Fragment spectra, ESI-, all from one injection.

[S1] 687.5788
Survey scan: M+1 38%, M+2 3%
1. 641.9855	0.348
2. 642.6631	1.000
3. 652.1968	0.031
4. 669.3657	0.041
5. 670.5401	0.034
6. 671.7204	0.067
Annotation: Likely inorganic or metal-containing ion. tR 103.9 min. Energy setting: 35.

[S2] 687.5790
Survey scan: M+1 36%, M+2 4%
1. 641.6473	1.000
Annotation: Likely inorganic or metal-containing ion. tR 103.7 min. Energy setting: 35.

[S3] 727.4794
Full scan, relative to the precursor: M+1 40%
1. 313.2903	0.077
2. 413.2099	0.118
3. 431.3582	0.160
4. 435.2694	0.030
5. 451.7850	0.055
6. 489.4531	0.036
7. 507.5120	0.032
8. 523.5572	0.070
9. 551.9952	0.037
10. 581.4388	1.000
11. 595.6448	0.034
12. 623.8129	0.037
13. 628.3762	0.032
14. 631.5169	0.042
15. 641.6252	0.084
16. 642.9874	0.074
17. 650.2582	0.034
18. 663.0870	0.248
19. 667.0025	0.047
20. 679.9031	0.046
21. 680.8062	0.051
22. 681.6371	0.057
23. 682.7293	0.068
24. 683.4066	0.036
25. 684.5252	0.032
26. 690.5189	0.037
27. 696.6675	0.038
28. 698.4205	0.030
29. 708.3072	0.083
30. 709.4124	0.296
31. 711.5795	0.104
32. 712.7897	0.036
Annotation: Ranked ion formulas (unconfirmed): C35H73N2O9P2- 0.09. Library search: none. tR 103.8 min. Energy setting: 35.

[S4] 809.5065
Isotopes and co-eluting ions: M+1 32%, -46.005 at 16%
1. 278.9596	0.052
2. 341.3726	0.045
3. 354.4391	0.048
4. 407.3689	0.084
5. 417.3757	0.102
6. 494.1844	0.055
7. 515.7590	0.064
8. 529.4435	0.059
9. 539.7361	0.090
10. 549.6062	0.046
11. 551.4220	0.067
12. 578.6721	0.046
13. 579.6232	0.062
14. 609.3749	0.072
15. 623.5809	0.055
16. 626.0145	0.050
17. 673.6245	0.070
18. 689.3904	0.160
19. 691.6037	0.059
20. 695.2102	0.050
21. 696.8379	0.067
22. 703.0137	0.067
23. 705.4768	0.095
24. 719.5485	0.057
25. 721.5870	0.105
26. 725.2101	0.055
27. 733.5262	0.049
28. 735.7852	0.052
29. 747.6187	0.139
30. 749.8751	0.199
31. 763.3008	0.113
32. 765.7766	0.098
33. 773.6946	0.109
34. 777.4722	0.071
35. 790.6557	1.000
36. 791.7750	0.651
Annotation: Ion formula probably C44H73O13-. This scan alone may not settle the call. Some main peaks are unassigned, so the spectrum may be mixed. tR 103.5 min. Energy setting: 35.

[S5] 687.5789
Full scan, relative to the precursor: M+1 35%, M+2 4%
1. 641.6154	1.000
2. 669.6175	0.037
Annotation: Ion formula probably C40H79O8-. This scan alone may not settle the call. Some main peaks are unassigned, so the spectrum may be mixed. tR 102.9 min. Energy setting: 35.

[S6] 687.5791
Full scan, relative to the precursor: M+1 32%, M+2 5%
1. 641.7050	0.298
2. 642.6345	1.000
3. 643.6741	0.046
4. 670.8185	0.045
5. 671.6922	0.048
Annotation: Likely inorganic or metal-containing ion. tR 103.4 min. Energy setting: 35.

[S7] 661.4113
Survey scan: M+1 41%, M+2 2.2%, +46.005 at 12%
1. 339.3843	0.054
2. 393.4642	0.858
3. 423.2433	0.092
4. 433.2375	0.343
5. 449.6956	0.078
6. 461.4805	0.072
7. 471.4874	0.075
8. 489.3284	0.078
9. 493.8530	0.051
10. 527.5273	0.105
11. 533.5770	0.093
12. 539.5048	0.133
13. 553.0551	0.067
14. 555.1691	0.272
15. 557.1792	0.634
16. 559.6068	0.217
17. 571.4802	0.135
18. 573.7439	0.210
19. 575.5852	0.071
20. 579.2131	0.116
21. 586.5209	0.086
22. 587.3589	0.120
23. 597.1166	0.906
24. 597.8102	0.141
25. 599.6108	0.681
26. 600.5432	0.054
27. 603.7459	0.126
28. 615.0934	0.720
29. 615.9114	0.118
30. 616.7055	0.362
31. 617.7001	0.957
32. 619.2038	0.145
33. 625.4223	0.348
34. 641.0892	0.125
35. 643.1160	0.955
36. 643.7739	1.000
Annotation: Ion formula probably C41H57O7-. This scan alone may not settle the call. Some main peaks are unassigned, so the spectrum may be mixed. tR 103.5 min. Energy setting: 35.

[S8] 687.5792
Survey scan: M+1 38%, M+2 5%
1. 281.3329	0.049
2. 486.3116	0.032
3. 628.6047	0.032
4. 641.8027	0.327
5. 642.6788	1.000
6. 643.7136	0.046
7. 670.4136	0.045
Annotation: Ion formula probably C40H79O8-. This scan alone may not settle the call. Some main peaks are unassigned, so the spectrum may be mixed. tR 103.0 min. Energy setting: 35.

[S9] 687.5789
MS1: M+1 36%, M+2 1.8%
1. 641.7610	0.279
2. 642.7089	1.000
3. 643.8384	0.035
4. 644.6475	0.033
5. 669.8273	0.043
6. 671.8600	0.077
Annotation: Likely inorganic or metal-containing ion. tR 103.1 min. Energy setting: 35.

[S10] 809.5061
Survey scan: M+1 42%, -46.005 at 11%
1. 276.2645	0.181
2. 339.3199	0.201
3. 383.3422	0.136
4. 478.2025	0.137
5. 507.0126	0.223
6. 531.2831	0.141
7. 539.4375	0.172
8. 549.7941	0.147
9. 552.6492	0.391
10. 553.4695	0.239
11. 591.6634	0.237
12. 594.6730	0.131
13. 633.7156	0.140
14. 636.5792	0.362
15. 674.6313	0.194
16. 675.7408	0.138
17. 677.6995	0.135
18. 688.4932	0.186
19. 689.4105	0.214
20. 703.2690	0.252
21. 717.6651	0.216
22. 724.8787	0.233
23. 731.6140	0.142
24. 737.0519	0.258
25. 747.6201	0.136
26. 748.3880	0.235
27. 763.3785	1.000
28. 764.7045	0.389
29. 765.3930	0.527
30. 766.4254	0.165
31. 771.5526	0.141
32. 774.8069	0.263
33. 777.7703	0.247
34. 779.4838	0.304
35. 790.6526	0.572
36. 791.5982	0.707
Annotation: Ion formula probably C44H73O13-. Some main peaks are unassigned, so the spectrum may be mixed. tR 103.6 min. Energy setting: 35.

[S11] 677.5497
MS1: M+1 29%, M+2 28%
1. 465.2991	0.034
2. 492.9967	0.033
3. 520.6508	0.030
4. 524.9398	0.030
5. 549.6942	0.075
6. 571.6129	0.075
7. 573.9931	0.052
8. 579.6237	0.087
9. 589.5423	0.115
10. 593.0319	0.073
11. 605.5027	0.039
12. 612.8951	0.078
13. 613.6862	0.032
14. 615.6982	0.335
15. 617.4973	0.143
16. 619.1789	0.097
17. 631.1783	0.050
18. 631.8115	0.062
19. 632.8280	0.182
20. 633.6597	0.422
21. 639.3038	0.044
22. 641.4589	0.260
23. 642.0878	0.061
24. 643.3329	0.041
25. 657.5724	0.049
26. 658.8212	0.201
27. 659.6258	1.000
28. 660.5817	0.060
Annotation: Likely inorganic or metal-containing ion. tR 103.1 min. Energy setting: 35.

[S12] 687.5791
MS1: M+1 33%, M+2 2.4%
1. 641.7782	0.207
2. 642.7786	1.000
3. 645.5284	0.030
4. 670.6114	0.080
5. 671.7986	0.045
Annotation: Likely inorganic or metal-containing ion. tR 103.0 min. Energy setting: 35.

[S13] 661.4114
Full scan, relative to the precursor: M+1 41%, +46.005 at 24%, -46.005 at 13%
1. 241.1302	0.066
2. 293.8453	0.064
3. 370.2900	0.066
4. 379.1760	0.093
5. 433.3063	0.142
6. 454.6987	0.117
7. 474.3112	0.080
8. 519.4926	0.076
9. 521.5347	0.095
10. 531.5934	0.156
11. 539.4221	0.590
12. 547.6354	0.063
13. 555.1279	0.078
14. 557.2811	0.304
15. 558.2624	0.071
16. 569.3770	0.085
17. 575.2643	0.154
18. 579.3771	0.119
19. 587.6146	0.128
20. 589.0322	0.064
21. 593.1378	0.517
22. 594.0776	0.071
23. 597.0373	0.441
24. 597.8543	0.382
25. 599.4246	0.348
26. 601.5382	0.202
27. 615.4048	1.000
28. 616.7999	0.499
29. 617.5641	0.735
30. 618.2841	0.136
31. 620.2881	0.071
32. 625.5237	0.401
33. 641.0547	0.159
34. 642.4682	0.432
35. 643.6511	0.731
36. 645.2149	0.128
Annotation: Precursor loses CH2O2 to 615.4048. Ion formula probably C41H57O7-. Some main peaks are unassigned, so the spectrum may be mixed. tR 103.6 min. Energy setting: 35.

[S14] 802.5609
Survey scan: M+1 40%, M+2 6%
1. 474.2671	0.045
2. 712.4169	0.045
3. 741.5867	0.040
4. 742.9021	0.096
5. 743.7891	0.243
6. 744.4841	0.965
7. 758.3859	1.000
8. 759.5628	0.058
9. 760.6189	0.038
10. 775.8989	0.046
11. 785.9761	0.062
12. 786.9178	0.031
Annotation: Ion formula probably C43H81NO10P-. Some main peaks are unassigned, so the spectrum may be mixed. tR 103.4 min. Energy setting: 35.

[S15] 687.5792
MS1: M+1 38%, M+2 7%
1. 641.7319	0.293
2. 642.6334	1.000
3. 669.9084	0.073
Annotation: Likely inorganic or metal-containing ion. tR 103.5 min. Energy setting: 35.

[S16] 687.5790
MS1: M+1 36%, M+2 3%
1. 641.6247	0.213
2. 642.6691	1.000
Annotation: Likely inorganic or metal-containing ion. tR 103.4 min. Energy setting: 35.

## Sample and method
Listed for the study as a whole: Petroselinum crispum, blank sample
Acquired on: LTQ-FT (Thermo Fisher Scientific)
Run details: tissue: shoot; treatment: greenhouse grown, 34S labeled; organism: Petroselinum crispum; cultivar: Paramount
Study: LC-MS analysis of parsley
Accession: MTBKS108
